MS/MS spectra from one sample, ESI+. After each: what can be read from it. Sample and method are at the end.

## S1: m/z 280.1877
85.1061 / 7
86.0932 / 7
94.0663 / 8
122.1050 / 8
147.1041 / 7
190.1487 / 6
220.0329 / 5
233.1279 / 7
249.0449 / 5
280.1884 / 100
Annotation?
The ion is C14H27NNaO3+. This ion alone may not settle the call. RT 3.7 min.

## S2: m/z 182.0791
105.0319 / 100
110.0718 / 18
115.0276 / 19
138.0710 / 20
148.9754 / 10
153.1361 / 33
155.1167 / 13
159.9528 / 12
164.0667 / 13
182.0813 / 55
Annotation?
Neutral losses: H2O to 164.0667. RT 3.8 min.

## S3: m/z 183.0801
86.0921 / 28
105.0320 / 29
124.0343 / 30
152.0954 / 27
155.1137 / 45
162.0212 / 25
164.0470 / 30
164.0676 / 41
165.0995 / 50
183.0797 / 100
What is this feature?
The ion is C13H11O+. A better scan would help confirm this. RT 3.8 min.

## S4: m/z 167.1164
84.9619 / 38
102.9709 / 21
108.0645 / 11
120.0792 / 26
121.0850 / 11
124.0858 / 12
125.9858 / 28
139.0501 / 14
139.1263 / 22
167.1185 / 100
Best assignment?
Best ion formula, uncertain: C9H15N2O+. A better scan would help confirm this. Some main peaks are unassigned, so the spectrum may be mixed. RT 3.9 min.

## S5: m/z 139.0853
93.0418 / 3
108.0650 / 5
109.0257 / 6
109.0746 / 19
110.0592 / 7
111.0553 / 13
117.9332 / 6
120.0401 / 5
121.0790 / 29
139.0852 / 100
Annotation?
The ion is C7H11N2O+. A better scan would help confirm this. RT 4.0 min.

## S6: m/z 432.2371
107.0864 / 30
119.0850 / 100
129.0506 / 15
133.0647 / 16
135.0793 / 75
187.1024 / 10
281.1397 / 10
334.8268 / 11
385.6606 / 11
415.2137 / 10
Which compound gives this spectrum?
The ion is C24H34NO6+. A better scan would help confirm this. RT 4.0 min.
Peaks:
  415.2137 = C24H31O6+ (loss of NH3)
  281.1397 = C15H21O5+
  135.0793 = C9H11O+
  133.0647 = C9H9O+
  119.0850 = C9H11+
  107.0864 = C8H11+

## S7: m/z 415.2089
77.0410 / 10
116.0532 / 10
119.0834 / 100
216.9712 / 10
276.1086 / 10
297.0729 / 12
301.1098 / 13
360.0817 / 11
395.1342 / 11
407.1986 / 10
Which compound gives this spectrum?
Best ion formula, uncertain: C22H32NaO6+. RT 4.0 min.

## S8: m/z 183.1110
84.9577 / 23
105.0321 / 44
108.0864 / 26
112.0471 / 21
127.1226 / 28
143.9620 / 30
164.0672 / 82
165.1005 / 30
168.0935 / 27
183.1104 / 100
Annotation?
Best ion formula, uncertain: C9H15N2O2+. A better scan would help confirm this. RT 4.0 min.

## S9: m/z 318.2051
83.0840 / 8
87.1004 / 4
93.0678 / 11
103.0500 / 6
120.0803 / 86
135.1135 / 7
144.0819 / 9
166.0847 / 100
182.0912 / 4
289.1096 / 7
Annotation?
The ion is C19H28NO3+. Class: Carboxylic acids and derivatives. A better scan would help confirm this. RT 4.1 min.
Peaks:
  166.0847 = C9H12NO2+
  144.0819 = C10H10N+
  120.0803 = C8H10N+
  83.0840 = C6H11+

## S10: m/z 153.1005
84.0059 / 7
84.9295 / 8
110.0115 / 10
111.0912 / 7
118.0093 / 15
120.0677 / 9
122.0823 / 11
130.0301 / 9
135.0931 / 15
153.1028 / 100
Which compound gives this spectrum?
The ion is C8H13N2O+. A better scan would help confirm this. RT 4.1 min.

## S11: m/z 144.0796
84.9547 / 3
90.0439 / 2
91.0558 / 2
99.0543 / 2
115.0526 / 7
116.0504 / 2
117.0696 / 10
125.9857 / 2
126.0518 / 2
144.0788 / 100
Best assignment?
The ion is C10H10N+. A better scan would help confirm this. RT 4.1 min.

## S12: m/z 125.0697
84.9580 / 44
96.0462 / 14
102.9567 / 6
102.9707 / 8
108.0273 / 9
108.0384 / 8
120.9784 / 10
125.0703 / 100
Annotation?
Best ion formula, uncertain: C6H9N2O+. A better scan would help confirm this. RT 4.1 min.

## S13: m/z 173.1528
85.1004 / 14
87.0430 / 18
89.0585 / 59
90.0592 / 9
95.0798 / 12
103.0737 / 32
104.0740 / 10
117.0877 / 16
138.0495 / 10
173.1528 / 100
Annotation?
Ion C10H21O2+, likely [M+H]+ of C10H20O2; structure open. RT 4.3 min.
Structure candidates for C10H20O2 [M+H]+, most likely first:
  Methyl nonanoate, CCCCCCCCC(=O)OC, p=0.32
  Capric acid, CCCCCCCCCC(=O)O, p=0.15
  Hexyl butyrate, CCCCCCOC(=O)CCC, p=0.07
  none of these, p=0.46
Peaks:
  173.1528 = precursor
  103.0737 = C5H11O2+ (loss of C5H10)
  87.0430 = C4H7O2+ (loss of C6H14)
  85.1004 = C6H13+ (loss of C4H8O2)

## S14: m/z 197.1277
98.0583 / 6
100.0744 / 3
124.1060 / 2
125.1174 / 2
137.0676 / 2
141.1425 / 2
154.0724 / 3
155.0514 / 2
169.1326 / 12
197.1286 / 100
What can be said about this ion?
Best ion formula, uncertain: C10H17N2O2+. RT 4.3 min.
Peaks:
  197.1286 = precursor
  169.1326 = C9H17N2O+ (loss of CO)
  100.0744 = C5H10NO+ (loss of C5H7NO)
  98.0583 = C5H8NO+ (loss of C5H9NO)

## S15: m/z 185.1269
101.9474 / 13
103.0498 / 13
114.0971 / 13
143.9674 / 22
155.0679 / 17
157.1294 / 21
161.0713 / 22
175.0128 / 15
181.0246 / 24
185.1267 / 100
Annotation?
Best ion formula, uncertain: C9H17N2O2+. A better scan would help confirm this. RT 4.4 min.

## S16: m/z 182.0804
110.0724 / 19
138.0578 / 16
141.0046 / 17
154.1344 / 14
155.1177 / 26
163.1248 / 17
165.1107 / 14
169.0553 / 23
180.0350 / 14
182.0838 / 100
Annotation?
Not annotated. RT 4.4 min.

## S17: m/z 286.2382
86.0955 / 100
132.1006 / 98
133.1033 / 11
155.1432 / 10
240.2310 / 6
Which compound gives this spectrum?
Tentatively 2-(decanoylamino)hexanoic acid, CCCCCCCCCC(=O)NC(CCCC)C(=O)O or a related isomer (C16H31NO3, [M+H]+). Class: Carboxylic acids and derivatives. RT 4.4 min.
Structure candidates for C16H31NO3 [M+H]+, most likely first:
  Leu-C10:0, CCCCCCCCCC(=O)NC(CC(C)C)C(=O)O, p=0.30
  2-(decanoylamino)hexanoic acid, CCCCCCCCCC(=O)NC(CCCC)C(=O)O, p=0.04
  2-(decanoylamino)-3-methylpentanoic acid, CCCCCCCCCC(=O)NC(C(=O)O)C(C)CC (in silico), p=0.03
  none of these, p=0.63
Peaks:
  240.2310 = C15H30NO+ (loss of CH2O2)
  155.1432 = C10H19O+
  132.1006 = C6H14NO2+
  86.0955 = C5H12N+

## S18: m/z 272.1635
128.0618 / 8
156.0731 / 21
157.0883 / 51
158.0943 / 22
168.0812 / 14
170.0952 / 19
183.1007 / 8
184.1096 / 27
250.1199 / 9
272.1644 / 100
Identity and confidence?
Best ion formula, uncertain: C17H22NO2+. RT 4.4 min.

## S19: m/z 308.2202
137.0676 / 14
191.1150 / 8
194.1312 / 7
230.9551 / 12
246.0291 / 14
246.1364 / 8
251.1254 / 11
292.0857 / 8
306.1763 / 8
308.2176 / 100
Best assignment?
The ion is C16H31NNaO3+. This ion alone may not settle the call. RT 4.4 min.

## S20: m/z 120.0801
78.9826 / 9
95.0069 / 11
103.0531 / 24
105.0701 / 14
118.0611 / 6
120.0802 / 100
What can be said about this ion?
The ion is C8H10N+. RT 4.5 min.

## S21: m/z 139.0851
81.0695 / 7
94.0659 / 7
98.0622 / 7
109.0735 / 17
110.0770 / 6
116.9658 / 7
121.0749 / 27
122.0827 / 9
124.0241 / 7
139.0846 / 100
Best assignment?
Neutral losses: H2O to 121.0749, CH2O to 109.0735. RT 4.5 min.

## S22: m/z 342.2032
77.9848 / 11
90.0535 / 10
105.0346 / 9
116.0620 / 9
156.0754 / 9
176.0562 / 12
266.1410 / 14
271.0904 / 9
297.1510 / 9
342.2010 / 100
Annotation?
The ion is C19H29NNaO3+. This ion alone may not settle the call. RT 4.5 min.

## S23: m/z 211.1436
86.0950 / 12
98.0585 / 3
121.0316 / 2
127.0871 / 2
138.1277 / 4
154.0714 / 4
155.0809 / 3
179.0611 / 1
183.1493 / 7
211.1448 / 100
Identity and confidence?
Tentatively Cyclo(proline-leucine), CC(C)CC1NC(=O)C2CCCN2C1=O or a related isomer (C11H18N2O2, [M+H]+). Class: Carboxylic acids and derivatives. RT 4.6 min.
Structure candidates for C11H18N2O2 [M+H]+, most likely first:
  Cyclo(proline-leucine), CC(C)CC1NC(=O)C2CCCN2C1=O, p=0.57
  CCCCC1NC(=O)C2CCCN2C1=O, p=0.05
  none of these, p=0.38
Peaks:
  211.1448 = precursor
  183.1493 = C10H19N2O+ (loss of CO)
  155.0809 = C7H11N2O2+ (loss of C4H8)
  138.1277 = C9H16N+ (loss of C2H3NO2)
  127.0871 = C6H11N2O+ (loss of C5H8O)
  98.0585 = C5H8NO+
  86.0950 = C5H12N+

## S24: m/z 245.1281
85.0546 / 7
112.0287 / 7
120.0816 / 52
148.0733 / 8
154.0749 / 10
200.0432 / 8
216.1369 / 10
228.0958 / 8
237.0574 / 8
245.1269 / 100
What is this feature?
Tentatively cyclo(L-Phe-D-Pro), O=C1NC(Cc2ccccc2)C(=O)N2CCCC12 or a related isomer (C14H16N2O2, [M+H]+). RT 4.6 min.

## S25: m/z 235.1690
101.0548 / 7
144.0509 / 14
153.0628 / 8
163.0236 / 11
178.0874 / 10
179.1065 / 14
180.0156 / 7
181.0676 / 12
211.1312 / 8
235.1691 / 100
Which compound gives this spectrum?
Best ion formula, uncertain: C15H23O2+. A better scan would help confirm this. RT 4.6 min.

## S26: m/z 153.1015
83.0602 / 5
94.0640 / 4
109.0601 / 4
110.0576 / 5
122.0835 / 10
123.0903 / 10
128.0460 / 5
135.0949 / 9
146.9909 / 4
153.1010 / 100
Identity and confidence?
Ion C8H13N2O+, likely [M+H]+ of C8H12N2O; structure open. RT 4.7 min.

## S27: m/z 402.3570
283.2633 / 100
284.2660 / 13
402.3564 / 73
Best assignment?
Tentatively 2-hexadecanoyloxyethyl-bis(2-hydroxyethyl)-methylazanium, CCCCCCCCCCCCCCCC(=O)OCC[N+](C)(CCO)CCO or a related isomer (C23H48NO4, [M]+). A better scan would help confirm this. RT 4.7 min.
Structure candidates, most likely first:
  2-hexadecanoyloxyethyl-bis(2-hydroxyethyl)-methylazanium, CCCCCCCCCCCCCCCC(=O)OCC[N+](C)(CCO)CCO as [M]+, p=0.64
  2-[2-[2-(methylamino)ethoxy]ethoxy]ethyl hexadecanoate, CCCCCCCCCCCCCCCC(=O)OCCOCCOCCNC as [M+H]+, p=0.03
  none of these, p=0.33
Peaks:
  402.3564 = precursor
  283.2633 = C18H35O2+

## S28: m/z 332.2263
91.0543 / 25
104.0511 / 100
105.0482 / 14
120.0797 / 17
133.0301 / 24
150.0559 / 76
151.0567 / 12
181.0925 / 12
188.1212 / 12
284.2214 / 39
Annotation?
[M+H]+ of C17H33NO3S; probably Met-C12:0, CCCCCCCCCCCC(=O)NC(CCSC)C(=O)O or a near isomer. Class: Carboxylic acids and derivatives. RT 4.8 min.
Structure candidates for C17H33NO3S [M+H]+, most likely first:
  Met-C12:0, CCCCCCCCCCCC(=O)NC(CCSC)C(=O)O, p=0.43
  none of these, p=0.57
Peaks:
  284.2214 = C16H30NO3+ (loss of CH4S)
  133.0301 = C5H9O2S+
  120.0797 = C8H10N+
  104.0511 = C4H10NS+
  91.0543 = C7H7+

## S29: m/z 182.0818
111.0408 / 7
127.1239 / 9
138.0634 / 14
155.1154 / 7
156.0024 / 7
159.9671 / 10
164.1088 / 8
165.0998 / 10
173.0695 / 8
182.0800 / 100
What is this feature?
Best ion formula, uncertain: C9H12NO3+. A better scan would help confirm this. RT 4.9 min.

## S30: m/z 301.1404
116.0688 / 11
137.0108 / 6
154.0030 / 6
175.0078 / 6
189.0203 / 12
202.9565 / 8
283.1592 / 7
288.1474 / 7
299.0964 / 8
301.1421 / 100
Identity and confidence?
Best ion formula, uncertain: C16H22NaO4+. A better scan would help confirm this. RT 5.0 min.

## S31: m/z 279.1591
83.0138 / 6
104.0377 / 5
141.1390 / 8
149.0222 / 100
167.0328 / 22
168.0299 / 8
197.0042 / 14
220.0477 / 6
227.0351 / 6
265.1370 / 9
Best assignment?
Ion C16H23O4+, likely [M+H]+ of C16H22O4; structure open. Class: Benzene and substituted derivatives. RT 5.0 min.
Structure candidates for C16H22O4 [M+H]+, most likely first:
  Diisobutyl phthalate, CC(C)COC(=O)c1ccccc1C(=O)OCC(C)C, p=0.15
  MEHP, CCCCC(CC)COC(=O)c1ccccc1C(=O)O, p=0.04
  Dibutyl phthalate, CCCCOC(=O)c1ccccc1C(=O)OCCCC, p=0.03
  none of these, p=0.78
Peaks:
  167.0328 = C8H7O4+
  149.0222 = C8H5O3+
  83.0138 = C4H3O2+

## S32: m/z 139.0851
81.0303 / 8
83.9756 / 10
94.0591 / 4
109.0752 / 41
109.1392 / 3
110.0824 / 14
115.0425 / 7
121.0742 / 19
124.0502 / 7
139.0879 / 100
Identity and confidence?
Neutral losses: H2O to 121.0742, CH2O to 109.0752. RT 5.1 min.

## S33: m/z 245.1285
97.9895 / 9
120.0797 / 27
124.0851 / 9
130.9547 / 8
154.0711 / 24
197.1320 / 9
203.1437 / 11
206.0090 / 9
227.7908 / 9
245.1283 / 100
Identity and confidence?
Tentatively cyclo(L-Phe-D-Pro), O=C1NC(Cc2ccccc2)C(=O)N2CCCC12 or a related isomer (C14H16N2O2, [M+H]+). RT 5.1 min.

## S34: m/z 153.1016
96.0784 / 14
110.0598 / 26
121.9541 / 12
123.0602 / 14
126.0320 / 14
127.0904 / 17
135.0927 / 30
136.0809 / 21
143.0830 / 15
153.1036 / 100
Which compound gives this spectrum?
The ion is C8H13N2O+. A better scan would help confirm this. RT 5.2 min.

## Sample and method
Sample origin: Escherichia coli
Instrument: maXis 4G
Study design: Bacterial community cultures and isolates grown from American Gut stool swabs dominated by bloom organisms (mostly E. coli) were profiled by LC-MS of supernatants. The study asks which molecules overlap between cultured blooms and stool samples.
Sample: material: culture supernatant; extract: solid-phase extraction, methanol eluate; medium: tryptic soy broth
Dataset: AMG Bloom Attack
